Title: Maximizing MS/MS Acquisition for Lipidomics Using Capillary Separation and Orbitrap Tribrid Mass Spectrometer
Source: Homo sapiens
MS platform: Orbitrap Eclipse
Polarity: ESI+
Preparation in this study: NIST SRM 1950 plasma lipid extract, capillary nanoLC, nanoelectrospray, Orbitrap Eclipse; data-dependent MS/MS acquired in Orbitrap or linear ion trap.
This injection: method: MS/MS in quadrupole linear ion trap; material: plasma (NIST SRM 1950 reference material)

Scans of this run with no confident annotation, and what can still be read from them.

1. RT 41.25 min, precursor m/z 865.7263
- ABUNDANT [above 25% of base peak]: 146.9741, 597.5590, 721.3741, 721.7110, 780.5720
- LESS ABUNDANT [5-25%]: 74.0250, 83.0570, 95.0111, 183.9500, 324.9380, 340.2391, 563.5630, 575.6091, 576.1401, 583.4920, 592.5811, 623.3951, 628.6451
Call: Composition C54H98NaO6+; not identified further. This ion alone may not settle the call.

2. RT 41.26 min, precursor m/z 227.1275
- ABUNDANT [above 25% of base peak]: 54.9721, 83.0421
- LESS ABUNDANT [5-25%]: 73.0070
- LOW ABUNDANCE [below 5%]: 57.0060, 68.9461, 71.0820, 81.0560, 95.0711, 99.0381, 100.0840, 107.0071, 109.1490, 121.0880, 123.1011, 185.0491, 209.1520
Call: Composition C12H19O4+; not identified further. This scan alone may not settle the call. Some main peaks are unassigned, so the spectrum may be mixed.

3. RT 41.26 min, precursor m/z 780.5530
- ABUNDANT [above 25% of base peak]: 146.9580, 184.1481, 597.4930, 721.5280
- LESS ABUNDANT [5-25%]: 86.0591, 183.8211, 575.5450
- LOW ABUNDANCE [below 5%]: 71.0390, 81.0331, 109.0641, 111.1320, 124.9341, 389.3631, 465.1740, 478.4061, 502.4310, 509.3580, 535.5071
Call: Best ion formula, uncertain: C44H79NO8P+. This scan alone may not settle the call. Some main peaks are unassigned, so the spectrum may be mixed.

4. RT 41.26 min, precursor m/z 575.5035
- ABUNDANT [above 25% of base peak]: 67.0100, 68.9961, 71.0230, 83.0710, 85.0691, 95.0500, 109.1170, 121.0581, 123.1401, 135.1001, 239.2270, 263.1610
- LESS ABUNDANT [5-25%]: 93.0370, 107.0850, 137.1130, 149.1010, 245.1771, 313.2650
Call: No confident match or formula.

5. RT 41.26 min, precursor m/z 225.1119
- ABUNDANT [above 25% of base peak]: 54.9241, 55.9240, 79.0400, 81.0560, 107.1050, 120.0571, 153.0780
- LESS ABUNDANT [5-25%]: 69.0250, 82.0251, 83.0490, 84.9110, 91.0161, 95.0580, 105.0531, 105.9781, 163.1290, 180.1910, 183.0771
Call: Composition C12H17O4+; not identified further. This scan alone may not settle the call. Some main peaks are unassigned, so the spectrum may be mixed.

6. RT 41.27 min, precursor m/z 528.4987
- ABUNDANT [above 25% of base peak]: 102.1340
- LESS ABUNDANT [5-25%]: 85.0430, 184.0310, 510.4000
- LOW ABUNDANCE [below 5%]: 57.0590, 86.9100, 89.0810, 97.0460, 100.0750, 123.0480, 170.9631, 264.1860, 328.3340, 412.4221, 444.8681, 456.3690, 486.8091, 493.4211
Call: Best ion formula, uncertain: C32H66NO4+. Some main peaks are unassigned, so the spectrum may be mixed.

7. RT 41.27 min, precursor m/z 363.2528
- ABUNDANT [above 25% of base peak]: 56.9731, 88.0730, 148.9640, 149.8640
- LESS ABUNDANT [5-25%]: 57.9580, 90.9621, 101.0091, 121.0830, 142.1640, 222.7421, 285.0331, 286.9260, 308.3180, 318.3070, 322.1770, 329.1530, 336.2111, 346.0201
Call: Best ion formula, uncertain: C22H35O4+. Some main peaks are unassigned, so the spectrum may be mixed.

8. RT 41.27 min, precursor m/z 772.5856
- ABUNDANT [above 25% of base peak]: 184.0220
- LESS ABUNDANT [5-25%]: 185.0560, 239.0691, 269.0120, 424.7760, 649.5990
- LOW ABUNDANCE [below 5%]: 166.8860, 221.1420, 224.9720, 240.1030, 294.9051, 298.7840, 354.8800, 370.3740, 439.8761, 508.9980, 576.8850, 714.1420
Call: Best ion formula, uncertain: C43H83NO8P+.

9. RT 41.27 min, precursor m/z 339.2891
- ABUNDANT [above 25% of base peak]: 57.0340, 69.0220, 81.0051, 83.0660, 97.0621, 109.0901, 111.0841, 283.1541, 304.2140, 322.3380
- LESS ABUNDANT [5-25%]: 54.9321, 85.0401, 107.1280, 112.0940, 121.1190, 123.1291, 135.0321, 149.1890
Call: Not annotated.

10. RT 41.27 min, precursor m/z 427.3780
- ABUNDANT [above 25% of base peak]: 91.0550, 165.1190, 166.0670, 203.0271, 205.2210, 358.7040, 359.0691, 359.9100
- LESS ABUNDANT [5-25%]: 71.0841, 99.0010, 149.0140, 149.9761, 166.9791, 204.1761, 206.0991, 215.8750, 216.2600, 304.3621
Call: Composition C26H51O4+; not identified further. This scan alone may not settle the call. Some main peaks are unassigned, so the spectrum may be mixed.

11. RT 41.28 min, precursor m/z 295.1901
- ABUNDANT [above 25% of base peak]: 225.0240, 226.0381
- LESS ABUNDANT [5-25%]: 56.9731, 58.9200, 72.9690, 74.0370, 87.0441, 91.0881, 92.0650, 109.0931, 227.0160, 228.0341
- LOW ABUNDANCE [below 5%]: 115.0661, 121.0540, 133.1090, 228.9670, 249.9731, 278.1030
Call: Reads as siloxane background ion. This scan alone may not settle the call. Estimated probability 0.93.

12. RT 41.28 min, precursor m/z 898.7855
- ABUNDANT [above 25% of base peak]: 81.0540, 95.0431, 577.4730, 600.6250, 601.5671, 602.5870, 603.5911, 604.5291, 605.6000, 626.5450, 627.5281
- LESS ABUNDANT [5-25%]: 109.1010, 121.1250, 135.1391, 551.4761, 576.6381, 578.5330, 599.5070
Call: Composition C57H104NO6+; not identified further.

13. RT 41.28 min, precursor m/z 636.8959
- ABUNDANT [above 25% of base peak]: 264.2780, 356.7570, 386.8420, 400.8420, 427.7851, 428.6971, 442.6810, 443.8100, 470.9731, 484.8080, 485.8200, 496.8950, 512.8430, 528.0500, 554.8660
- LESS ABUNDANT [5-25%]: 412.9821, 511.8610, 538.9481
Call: Reads as inorganic or metal-containing ion. Estimated probability 0.65.

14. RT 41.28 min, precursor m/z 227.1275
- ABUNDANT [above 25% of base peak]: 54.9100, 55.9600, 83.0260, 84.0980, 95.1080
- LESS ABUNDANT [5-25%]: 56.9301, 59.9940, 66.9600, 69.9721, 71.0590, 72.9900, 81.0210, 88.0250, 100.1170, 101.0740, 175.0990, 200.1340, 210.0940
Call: Composition C12H19O4+; not identified further. This scan alone may not settle the call. Some main peaks are unassigned, so the spectrum may be mixed.

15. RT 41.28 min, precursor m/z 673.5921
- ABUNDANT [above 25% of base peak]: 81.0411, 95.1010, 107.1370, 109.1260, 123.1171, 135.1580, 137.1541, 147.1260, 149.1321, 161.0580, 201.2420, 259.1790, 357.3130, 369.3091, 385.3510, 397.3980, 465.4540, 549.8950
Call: Composition C47H77O2+; not identified further. This scan alone may not settle the call. Some main peaks are unassigned, so the spectrum may be mixed.

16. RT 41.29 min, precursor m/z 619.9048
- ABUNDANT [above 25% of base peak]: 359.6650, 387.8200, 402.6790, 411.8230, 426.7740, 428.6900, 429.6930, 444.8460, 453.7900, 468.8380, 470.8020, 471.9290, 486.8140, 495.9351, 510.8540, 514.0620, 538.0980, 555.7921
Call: Reads as inorganic or metal-containing ion. Estimated probability 0.65.

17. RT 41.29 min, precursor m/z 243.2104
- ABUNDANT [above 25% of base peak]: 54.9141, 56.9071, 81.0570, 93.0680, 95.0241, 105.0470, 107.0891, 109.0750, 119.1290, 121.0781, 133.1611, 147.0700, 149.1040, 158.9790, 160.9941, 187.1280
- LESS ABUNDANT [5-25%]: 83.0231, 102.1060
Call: Unknown.

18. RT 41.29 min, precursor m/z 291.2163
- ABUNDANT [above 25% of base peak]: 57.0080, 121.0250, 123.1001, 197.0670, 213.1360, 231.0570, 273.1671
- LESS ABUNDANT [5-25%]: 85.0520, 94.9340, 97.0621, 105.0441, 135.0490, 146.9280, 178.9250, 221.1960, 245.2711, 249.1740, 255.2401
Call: Precursor loses HCl to 255.2401.

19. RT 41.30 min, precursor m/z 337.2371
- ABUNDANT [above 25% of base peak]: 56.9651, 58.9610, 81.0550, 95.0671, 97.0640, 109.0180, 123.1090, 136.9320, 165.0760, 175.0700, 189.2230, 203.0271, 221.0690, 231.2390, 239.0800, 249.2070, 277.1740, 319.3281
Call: Best ion formula, uncertain: C20H33O4+. Some main peaks are unassigned, so the spectrum may be mixed.

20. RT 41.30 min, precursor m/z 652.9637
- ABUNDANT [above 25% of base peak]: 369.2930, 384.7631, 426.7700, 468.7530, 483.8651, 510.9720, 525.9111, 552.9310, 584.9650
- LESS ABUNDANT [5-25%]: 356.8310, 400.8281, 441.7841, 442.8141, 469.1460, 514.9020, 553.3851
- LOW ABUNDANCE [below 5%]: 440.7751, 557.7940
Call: Reads as inorganic or metal-containing ion. Estimated probability 0.65.

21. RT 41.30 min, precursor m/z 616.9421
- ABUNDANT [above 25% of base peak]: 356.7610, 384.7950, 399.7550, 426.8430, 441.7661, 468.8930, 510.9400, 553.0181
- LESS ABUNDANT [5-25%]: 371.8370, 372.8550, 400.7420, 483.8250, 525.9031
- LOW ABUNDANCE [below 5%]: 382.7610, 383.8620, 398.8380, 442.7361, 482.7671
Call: Reads as inorganic or metal-containing ion. Estimated probability 0.65.

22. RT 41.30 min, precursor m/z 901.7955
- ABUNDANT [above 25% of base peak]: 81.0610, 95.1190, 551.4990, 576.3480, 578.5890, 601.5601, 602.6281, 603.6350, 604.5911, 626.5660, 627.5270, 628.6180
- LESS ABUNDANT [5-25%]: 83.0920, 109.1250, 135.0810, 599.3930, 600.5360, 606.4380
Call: Best ion formula, uncertain: C56H105N2O6+. This ion alone may not settle the call.

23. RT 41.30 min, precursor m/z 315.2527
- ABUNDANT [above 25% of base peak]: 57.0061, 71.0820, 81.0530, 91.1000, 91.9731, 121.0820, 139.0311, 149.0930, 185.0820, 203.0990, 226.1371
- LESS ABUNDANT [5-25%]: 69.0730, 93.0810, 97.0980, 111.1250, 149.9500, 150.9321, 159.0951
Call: Composition C18H35O4+; not identified further. This scan alone may not settle the call. Some main peaks are unassigned, so the spectrum may be mixed.

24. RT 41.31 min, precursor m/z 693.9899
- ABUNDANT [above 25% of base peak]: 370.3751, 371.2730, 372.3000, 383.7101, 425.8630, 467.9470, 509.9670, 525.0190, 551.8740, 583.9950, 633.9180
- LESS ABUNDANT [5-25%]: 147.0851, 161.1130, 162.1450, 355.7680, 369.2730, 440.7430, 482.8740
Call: Unknown.

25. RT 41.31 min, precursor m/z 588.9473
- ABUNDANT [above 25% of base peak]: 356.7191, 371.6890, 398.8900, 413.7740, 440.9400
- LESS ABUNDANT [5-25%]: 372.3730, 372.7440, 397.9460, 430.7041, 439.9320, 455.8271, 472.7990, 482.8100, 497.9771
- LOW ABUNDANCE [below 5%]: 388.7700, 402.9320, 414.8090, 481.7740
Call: Reads as inorganic or metal-containing ion. Estimated probability 0.65.
